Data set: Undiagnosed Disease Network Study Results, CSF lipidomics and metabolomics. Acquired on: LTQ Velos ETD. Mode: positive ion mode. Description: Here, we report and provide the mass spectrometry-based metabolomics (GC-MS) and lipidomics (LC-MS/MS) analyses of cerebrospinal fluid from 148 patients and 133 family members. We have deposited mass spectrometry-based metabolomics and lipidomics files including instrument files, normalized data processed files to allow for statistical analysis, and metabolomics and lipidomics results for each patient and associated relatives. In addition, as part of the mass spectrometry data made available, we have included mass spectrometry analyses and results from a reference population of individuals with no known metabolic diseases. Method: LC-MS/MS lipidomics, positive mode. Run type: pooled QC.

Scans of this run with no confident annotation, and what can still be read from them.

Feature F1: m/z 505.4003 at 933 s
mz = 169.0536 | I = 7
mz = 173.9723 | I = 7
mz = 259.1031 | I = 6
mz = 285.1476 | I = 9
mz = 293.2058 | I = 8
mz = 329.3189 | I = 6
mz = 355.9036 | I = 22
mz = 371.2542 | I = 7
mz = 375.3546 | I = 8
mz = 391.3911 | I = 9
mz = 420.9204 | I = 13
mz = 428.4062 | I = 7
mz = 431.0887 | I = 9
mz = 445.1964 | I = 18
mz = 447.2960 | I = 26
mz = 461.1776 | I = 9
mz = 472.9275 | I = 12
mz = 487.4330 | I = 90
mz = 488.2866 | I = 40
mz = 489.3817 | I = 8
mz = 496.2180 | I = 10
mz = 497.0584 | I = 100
Best ion formula, uncertain: C30H53N2O4+. This scan alone may not settle the call. Much of the strong signal is not assigned to this ion.

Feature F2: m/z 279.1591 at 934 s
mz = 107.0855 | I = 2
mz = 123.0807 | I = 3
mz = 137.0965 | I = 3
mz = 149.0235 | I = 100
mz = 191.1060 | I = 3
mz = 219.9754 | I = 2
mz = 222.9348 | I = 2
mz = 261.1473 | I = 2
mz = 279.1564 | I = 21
[M+H]+ of C16H22O4; probably Dibutyl phthalate, CCCCOC(=O)c1ccccc1C(=O)OCCCC or a near isomer. Estimated probability 0.71.
Peak assignments: 149.0235: C8H5O3+; 279.1564: precursor
Possible structures for C16H22O4 [M+H]+ (probability): 71% Dibutyl phthalate, CCCCOC(=O)c1ccccc1C(=O)OCCCC; 29% other

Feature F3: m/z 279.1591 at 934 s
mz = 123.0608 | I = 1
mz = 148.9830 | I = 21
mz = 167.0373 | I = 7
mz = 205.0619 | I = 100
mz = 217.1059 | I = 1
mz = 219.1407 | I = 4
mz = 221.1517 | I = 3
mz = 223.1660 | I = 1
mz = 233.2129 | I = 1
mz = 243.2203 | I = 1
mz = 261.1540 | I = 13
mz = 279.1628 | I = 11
Composition C16H23O4+; not identified further. This scan alone may not settle the call. Much of the strong signal is not assigned to this ion.

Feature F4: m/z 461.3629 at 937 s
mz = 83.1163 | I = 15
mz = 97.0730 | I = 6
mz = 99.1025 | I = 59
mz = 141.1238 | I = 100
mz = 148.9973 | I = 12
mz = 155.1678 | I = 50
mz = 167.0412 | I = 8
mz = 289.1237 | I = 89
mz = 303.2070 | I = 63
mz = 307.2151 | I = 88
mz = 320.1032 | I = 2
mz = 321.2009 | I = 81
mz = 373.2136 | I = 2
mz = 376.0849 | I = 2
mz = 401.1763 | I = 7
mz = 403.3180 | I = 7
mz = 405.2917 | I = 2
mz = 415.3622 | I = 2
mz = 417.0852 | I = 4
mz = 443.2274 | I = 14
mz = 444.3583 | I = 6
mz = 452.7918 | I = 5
Composition C29H49O4+; not identified further. This scan alone may not settle the call. Much of the strong signal is not assigned to this ion.

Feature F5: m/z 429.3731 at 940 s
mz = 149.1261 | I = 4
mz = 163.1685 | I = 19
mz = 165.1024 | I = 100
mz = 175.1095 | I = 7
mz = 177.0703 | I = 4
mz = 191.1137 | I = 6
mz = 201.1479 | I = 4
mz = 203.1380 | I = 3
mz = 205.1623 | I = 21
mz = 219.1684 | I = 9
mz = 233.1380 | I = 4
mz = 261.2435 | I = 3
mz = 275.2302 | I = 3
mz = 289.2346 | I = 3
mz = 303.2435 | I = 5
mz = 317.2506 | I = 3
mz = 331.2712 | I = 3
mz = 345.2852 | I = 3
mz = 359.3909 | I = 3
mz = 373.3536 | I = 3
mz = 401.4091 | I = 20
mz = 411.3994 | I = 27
Composition C29H49O2+; not identified further. This scan alone may not settle the call. Much of the strong signal is not assigned to this ion.

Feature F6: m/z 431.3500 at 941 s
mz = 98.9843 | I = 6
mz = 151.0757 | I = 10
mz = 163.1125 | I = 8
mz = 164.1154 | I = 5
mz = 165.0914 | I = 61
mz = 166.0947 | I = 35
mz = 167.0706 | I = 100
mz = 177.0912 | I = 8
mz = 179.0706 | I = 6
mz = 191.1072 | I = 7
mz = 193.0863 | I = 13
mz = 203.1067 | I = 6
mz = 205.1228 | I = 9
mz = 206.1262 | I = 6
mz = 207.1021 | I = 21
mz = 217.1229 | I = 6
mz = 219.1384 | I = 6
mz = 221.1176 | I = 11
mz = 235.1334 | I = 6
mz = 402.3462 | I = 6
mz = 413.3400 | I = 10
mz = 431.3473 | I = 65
Fragments with one fitting formula: 167.0706 C9H11O3+, 165.0914 C10H13O2+, 163.1125 C11H15O+, 151.0757 C9H11O2+.

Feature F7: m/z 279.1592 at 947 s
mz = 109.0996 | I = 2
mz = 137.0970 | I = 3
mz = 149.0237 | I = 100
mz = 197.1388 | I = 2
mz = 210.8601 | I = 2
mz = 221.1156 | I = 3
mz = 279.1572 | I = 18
[M+H]+ of C16H22O4; a weak lead is Dibutyl phthalate, CCCCOC(=O)c1ccccc1C(=O)OCCCC or something close to it. Class: Benzene and substituted derivatives. Estimated probability 0.52.
Peak assignments: 149.0237: C8H5O3+; 279.1572: precursor
Possible structures for C16H22O4 [M+H]+ (probability): 52% Dibutyl phthalate, CCCCOC(=O)c1ccccc1C(=O)OCCCC; 7% Diisobutyl phthalate, CC(C)COC(=O)c1ccccc1C(=O)OCC(C)C; 5% MEHP, CCCCC(CC)COC(=O)c1ccccc1C(=O)O; 36% other

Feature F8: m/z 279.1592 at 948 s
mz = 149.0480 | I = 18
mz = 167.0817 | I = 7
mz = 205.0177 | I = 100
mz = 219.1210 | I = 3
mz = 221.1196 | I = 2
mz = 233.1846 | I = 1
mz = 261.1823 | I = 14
Composition C16H23O4+; not identified further. This scan alone may not settle the call. Much of the strong signal is not assigned to this ion.

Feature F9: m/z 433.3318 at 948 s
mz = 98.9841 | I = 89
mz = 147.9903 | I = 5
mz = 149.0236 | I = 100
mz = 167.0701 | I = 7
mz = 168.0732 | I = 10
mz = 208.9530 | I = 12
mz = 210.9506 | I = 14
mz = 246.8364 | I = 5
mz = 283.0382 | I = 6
Best ion formula, uncertain: C27H45O4+.

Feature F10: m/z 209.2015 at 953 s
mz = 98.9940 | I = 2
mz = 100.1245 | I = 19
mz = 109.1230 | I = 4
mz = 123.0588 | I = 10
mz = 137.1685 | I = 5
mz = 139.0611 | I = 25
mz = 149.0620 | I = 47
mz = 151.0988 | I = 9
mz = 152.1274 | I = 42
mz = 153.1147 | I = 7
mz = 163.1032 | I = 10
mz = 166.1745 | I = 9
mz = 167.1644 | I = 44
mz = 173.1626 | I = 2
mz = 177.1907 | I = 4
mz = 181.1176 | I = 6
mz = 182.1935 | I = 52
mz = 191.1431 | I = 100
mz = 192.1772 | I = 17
Best ion formula, uncertain: C13H25N2+. This spectrum alone may not be enough to confirm it.

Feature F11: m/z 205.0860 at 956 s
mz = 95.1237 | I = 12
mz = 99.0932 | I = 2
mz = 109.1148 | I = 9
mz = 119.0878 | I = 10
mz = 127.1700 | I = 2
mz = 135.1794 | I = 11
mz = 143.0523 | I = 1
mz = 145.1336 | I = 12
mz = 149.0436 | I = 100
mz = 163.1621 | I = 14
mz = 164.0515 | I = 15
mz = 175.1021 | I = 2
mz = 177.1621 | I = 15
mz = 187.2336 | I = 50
Composition C12H13O3+; not identified further. This scan alone may not settle the call. Much of the strong signal is not assigned to this ion.

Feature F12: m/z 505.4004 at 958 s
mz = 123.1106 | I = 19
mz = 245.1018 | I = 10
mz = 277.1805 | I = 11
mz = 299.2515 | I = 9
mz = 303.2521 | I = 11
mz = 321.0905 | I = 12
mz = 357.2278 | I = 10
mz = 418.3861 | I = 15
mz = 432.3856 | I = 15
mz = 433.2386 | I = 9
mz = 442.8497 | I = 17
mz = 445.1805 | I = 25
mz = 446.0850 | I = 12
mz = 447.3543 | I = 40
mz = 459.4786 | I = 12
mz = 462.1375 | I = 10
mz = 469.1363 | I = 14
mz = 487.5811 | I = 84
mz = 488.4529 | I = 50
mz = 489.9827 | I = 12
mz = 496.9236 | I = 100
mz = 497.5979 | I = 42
Best ion formula, uncertain: C30H53N2O4+. This scan alone may not settle the call.

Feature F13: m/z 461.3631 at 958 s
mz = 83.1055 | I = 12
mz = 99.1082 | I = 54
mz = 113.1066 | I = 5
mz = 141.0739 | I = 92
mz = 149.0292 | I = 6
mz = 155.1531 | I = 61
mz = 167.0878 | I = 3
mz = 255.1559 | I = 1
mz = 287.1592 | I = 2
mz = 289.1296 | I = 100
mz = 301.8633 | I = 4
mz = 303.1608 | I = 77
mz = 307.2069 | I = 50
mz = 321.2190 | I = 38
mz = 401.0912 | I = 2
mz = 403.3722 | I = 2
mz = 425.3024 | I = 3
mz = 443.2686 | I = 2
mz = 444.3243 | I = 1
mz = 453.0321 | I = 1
Composition C29H49O4+; not identified further. This scan alone may not settle the call. Much of the strong signal is not assigned to this ion.

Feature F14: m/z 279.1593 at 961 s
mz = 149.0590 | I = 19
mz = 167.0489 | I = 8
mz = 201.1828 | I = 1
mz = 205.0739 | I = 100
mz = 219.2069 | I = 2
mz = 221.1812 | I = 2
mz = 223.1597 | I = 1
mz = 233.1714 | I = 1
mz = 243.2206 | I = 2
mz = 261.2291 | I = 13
Composition C16H23O4+; not identified further. This scan alone may not settle the call. Much of the strong signal is not assigned to this ion.

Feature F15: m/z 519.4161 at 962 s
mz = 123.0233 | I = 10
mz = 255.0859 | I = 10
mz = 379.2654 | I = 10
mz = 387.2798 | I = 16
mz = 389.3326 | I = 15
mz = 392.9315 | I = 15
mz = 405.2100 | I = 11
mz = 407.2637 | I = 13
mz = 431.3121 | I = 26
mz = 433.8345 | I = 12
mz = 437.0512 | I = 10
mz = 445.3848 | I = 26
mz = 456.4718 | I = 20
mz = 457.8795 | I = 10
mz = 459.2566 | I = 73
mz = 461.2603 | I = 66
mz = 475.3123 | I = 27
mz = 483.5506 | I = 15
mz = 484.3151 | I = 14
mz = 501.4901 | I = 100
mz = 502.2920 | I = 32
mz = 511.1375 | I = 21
Best ion formula, uncertain: C31H55N2O4+. This scan alone may not settle the call.

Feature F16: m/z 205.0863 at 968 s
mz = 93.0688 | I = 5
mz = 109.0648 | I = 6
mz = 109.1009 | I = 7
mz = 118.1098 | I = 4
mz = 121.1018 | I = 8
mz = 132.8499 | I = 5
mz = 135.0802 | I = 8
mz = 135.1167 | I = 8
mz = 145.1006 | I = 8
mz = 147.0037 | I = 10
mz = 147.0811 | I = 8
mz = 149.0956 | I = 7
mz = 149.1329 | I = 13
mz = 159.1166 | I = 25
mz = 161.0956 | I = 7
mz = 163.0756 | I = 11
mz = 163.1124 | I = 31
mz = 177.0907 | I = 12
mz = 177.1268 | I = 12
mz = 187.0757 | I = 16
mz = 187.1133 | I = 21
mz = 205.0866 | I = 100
Best ion formula, uncertain: C12H13O3+. This scan alone may not settle the call.

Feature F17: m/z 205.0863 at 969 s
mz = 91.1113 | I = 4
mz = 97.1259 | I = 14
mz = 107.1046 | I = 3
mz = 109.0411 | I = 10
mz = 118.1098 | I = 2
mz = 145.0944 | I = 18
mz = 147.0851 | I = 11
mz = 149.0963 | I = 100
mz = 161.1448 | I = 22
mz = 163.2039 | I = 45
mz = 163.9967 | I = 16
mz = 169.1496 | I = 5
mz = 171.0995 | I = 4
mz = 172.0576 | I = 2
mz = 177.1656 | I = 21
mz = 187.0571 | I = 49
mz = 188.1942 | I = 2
Best ion formula, uncertain: C12H13O3+. This scan alone may not settle the call.

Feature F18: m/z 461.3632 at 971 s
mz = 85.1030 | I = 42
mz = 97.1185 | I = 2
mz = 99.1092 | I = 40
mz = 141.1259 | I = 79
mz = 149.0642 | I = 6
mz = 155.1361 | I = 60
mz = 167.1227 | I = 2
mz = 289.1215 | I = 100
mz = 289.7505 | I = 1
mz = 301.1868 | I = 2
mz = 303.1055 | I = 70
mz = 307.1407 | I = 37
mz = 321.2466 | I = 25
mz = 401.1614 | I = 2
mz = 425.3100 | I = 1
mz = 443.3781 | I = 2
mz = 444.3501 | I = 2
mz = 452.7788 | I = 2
Composition C29H49O4+; not identified further. This scan alone may not settle the call. Much of the strong signal is not assigned to this ion.

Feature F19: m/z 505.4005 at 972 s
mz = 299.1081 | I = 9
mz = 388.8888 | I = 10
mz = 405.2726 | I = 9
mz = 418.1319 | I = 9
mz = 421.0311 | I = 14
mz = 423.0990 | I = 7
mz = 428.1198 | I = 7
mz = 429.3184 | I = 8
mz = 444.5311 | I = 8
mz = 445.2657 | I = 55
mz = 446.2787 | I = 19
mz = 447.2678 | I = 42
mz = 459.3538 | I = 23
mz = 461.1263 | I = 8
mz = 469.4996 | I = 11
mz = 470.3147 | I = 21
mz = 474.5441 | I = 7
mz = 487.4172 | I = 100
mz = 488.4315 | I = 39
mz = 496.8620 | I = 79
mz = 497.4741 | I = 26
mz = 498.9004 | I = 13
Best ion formula, uncertain: C30H53N2O4+. This scan alone may not settle the call. Much of the strong signal is not assigned to this ion.

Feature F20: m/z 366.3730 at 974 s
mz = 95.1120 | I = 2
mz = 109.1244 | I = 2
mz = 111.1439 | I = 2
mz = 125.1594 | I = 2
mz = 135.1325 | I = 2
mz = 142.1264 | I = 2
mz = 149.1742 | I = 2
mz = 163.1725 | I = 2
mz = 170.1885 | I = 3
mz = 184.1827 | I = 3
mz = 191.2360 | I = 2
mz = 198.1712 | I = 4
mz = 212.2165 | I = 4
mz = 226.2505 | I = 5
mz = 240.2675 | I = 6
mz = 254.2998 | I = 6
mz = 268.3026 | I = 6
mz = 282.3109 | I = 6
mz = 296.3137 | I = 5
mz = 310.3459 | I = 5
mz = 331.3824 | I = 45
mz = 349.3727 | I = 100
Composition C24H48NO+; not identified further. This scan alone may not settle the call.

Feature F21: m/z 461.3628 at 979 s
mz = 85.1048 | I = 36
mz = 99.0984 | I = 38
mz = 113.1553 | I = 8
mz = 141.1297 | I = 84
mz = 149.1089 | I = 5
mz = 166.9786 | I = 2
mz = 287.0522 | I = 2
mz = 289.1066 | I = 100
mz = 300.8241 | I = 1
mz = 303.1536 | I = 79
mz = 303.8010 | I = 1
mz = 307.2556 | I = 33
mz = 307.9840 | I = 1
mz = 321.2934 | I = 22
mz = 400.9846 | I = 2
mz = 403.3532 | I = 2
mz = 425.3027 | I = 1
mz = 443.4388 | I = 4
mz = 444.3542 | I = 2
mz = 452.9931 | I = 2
Composition C29H49O4+; not identified further. This scan alone may not settle the call. Much of the strong signal is not assigned to this ion.

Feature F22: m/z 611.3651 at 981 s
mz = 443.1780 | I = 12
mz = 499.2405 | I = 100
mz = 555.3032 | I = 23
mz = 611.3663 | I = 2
Best ion formula, uncertain: C40H52O3P+. Estimated probability 0.66.
Peak assignments: 443.1780: C28H28O3P+; 499.2405: C32H36O3P+; 555.3032: C36H44O3P+ (C4H8 lost); 611.3663: precursor
Possible structures for C40H51O3P [M+H]+ (probability): 10% CC(C)(C)c1ccc(OP(Oc2ccc(-c3ccccc3)cc2)Oc2ccc(C(C)(C)C)cc2C(C)(C)C)c(C(C)(C)C)c1 (in silico); 90% other
